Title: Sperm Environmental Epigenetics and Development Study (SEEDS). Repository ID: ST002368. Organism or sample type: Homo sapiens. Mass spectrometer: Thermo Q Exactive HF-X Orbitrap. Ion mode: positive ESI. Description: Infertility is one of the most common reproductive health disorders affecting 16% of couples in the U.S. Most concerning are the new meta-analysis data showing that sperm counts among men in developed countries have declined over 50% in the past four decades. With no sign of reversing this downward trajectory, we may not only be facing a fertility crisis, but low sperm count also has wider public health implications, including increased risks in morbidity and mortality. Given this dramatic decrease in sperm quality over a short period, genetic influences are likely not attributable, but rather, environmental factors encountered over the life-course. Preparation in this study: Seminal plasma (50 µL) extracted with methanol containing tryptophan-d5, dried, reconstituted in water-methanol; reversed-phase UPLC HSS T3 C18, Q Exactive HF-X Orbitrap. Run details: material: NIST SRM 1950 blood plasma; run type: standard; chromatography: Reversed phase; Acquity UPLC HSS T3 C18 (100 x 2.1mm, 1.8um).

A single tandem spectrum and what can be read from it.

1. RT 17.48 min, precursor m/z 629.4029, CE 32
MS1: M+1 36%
strong (>30%): 199.0209 [C6H8NaO6+] 261.1096 [C13H18NaO4+] 453.3711 [C29H50NaO2+] 573.3790 [C34H53O7+]
medium (5-30%): 80.9478 90.0352 313.2684 394.3457 433.2563 [C23H38NaO6+]
Annotation?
Tentative composition C35H58NaO8+. This scan alone may not settle the call.
